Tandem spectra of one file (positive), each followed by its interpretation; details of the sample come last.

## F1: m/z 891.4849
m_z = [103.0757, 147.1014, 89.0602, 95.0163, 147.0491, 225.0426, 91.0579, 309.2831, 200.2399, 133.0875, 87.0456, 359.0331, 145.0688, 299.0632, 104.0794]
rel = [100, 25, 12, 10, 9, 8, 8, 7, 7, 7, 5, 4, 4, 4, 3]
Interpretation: Small ions: 103.0757 C5H11O2+, 89.0602 C4H9O2+. Elutes at 588 s.

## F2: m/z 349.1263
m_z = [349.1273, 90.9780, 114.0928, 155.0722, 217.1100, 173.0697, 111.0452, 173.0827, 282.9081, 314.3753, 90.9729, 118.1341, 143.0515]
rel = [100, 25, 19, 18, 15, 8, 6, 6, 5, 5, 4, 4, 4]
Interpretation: Small ions: 118.1341 C5H16N3+, 111.0452 C6H7O2+. Elutes at 297 s.

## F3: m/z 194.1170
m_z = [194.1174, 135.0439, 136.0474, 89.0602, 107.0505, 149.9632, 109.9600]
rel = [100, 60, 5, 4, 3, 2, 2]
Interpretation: Mass differences fit C3H9N to 135.0439. Small ions: 89.0602 C4H9O2+. Elutes at 377 s.

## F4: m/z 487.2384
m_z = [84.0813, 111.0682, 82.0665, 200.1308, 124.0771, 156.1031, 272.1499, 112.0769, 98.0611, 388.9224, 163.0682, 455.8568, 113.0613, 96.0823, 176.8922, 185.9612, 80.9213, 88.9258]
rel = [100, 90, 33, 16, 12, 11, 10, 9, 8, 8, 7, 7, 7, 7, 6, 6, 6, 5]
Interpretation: Small ions: 156.1031 C8H14NO2+, 112.0769 C6H10NO+, 98.0611 C5H8NO+, 84.0813 C5H10N+. Possible markers: 84.0813 (lysine or pipecolate immonium). Elutes at 7 s.

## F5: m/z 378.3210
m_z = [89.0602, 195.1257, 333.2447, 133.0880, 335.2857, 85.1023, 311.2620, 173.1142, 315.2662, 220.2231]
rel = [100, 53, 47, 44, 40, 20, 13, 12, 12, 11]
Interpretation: Small ions: 89.0602 C4H9O2+, 85.1023 C6H13+. Possible markers: 89.0602 (polyethylene glycol unit). Elutes at 446 s.

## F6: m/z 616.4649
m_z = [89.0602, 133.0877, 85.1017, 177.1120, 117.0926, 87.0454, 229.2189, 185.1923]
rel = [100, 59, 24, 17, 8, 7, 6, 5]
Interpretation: Tentatively CCCCCCCCCCOCCOCCOCCOCCOCCOCCOCCOCCOCCOCCO or a related isomer (C30H62O11, [M+NH4]+). Likely class: Organooxygen compounds. A better scan would help confirm this. (p = 0.56). Elutes at 362 s.
Candidates for C30H62O11 [M+NH4]+, with the chance of each: CCCCCCCCCCOCCOCCOCCOCCOCCOCCOCCOCCOCCOCCO, p=0.56 | other, p=0.44
Peak assignments: m/z 85.1017 C6H13+ | m/z 87.0454 C4H7O2+ | m/z 89.0602 C4H9O2+ | m/z 117.0926 C6H13O2+

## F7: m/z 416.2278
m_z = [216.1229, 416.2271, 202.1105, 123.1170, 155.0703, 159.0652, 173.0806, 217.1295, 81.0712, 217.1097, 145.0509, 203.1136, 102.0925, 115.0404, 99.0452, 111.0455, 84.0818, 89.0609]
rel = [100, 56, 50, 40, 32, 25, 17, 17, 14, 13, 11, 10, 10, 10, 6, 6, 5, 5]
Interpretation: Small ions: 123.1170 C9H15+, 102.0925 C5H12NO+, 99.0452 C5H7O2+, 84.0818 C5H10N+. Elutes at 133 s.

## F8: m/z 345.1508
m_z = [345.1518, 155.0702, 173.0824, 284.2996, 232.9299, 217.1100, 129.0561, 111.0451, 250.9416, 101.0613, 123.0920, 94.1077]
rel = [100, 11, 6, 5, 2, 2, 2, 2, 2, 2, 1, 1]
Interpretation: Small ions: 123.0920 C7H11N2+, 111.0451 C6H7O2+. Elutes at 321 s.

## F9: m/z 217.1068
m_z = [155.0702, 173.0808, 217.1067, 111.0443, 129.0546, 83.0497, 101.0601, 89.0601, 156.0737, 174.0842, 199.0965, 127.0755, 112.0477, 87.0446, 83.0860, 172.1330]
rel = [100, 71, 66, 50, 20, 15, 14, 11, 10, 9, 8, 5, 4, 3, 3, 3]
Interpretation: Best ion formula, uncertain: C10H17O5+. A better scan would help confirm this. (p = 0.62). Elutes at 329 s.
Peak assignments: m/z 83.0497 C5H7O+ (C5H10O4 lost) | m/z 89.0601 C4H9O2+ (C6H8O3 lost) | m/z 101.0601 C5H9O2+ (C5H8O3 lost) | m/z 111.0443 C6H7O2+ (C4H10O3 lost) | m/z 127.0755 C7H11O2+ (C3H6O3 lost) | m/z 129.0546 C6H9O3+ (C4H8O2 lost) | m/z 173.0808 C8H13O4+ (C2H4O lost) | m/z 217.1067 C10H17O5+ precursor

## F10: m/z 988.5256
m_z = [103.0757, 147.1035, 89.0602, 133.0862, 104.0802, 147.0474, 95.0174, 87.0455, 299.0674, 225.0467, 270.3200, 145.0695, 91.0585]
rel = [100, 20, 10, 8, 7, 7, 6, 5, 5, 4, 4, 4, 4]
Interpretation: Small ions: 103.0757 C5H11O2+, 89.0602 C4H9O2+. Elutes at 588 s.

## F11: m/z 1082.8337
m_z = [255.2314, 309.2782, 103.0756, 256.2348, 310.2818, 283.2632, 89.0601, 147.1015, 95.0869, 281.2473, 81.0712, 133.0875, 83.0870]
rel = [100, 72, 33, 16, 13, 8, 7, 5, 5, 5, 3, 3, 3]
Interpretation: Small ions: 103.0756 C5H11O2+, 89.0601 C4H9O2+. Elutes at 569 s.

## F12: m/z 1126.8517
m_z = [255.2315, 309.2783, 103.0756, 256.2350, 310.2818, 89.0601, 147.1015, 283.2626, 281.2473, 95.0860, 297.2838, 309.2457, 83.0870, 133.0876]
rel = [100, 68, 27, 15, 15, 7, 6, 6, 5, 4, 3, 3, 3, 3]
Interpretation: Small ions: 103.0756 C5H11O2+, 89.0601 C4H9O2+. Elutes at 567 s.

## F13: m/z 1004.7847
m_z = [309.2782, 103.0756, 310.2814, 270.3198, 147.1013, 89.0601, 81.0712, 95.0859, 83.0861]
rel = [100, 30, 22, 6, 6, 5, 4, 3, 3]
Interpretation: Small ions: 103.0756 C5H11O2+, 89.0601 C4H9O2+. Elutes at 570 s.

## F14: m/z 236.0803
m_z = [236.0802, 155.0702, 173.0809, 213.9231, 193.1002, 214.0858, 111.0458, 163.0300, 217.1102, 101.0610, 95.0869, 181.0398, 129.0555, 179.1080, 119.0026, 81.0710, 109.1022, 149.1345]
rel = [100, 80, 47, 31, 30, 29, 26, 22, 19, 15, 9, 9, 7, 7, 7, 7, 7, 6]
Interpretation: Small ions: 129.0555 C6H9O3+. Elutes at 408 s.

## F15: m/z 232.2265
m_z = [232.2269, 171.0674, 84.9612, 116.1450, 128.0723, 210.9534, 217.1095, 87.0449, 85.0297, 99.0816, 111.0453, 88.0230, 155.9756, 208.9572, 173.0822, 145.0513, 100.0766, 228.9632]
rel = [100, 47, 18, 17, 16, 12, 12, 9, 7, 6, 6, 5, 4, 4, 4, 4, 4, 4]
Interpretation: Not annotated. Elutes at 133 s.

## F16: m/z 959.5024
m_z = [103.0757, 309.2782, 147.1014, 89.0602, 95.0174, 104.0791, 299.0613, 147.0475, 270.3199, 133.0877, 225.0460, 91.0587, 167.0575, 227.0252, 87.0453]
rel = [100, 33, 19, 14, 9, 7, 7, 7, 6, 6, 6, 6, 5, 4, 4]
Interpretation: Small ions: 103.0757 C5H11O2+, 89.0602 C4H9O2+. Elutes at 596 s.

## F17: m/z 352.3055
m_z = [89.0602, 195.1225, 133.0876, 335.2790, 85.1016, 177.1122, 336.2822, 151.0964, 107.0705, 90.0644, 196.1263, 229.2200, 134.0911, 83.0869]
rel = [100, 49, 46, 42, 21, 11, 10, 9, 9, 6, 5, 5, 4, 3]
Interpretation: Best ion formula, uncertain: C18H42NO5+. Another ion of the same compound would help confirm this. (p = 0.77). Elutes at 368 s.
Peak assignments: m/z 85.1016 C6H13+ | m/z 107.0705 C4H11O3+ | m/z 151.0964 C6H15O4+

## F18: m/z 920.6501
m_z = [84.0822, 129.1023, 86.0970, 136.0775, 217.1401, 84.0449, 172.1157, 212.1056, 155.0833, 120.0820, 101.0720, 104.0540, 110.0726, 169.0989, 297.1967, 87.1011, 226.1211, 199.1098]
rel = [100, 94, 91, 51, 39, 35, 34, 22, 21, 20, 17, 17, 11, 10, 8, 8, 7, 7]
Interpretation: Small ions: 120.0820 C8H10N+, 101.0720 C4H9N2O+, 86.0970 C5H12N+, 84.0449 C4H6NO+. Possible markers: 120.0820 (phenylalanine immonium), 86.0970 (leucine or isoleucine immonium), 84.0449 (glutamate or glutamine fragment). Elutes at 259 s.

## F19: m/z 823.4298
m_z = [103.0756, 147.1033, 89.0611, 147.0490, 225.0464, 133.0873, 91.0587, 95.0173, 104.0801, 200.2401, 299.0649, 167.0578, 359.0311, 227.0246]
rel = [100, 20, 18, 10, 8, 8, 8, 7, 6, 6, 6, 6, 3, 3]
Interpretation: Small ions: 133.0873 C6H13O3+, 103.0756 C5H11O2+. Elutes at 578 s.

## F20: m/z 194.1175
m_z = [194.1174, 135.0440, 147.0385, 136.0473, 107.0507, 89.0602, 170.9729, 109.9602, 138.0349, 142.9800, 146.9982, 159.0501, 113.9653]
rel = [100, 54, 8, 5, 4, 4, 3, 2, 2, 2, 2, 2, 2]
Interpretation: The ion is C11H16NO2+. A better scan would help confirm this. (p = 0.94). Elutes at 314 s.
Peak assignments: m/z 107.0507 C7H7O+ (C4H9NO lost) | m/z 135.0440 C8H7O2+ (C3H9N lost) | m/z 194.1174 C11H16NO2+ precursor

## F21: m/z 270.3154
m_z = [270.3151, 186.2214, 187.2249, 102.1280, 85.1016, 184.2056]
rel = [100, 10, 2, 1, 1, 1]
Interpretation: Small ions: 102.1280 C6H16N+, 85.1016 C6H13+. Elutes at 542 s.

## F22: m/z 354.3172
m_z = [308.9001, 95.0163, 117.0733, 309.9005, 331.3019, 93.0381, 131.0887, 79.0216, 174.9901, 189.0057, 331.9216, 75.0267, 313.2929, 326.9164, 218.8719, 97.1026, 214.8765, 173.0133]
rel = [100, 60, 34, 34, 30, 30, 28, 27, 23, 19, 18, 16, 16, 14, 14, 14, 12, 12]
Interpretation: Not annotated. Elutes at 498 s.

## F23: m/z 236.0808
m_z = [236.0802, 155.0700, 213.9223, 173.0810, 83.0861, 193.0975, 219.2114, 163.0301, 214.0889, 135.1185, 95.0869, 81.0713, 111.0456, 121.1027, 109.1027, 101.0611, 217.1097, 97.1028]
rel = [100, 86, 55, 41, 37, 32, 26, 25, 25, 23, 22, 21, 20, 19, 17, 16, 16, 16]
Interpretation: Small ions: 83.0861 C6H11+. Elutes at 363 s.

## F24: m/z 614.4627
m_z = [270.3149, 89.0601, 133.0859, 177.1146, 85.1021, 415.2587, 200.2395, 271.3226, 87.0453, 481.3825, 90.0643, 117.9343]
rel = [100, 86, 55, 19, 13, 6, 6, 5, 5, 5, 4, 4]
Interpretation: Small ions: 89.0601 C4H9O2+, 85.1021 C6H13+. Possible markers: 89.0601 (polyethylene glycol unit). Elutes at 431 s.

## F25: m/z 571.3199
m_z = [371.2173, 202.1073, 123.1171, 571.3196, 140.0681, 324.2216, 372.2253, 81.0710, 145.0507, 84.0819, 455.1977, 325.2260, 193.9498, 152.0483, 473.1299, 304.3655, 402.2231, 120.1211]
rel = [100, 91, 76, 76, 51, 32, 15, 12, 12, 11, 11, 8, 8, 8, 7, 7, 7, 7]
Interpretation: Small ions: 123.1171 C9H15+, 81.0710 C6H9+. Elutes at 257 s.

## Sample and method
Species: Homo sapiens
Mass spectrometer: Q Exactive
Preparation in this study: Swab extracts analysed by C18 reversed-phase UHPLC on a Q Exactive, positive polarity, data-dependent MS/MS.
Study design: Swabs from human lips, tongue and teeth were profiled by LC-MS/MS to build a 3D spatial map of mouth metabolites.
Method: C18 RP-UHPLC, Q Exactive, positive mode
Material: mouth swab
Dataset: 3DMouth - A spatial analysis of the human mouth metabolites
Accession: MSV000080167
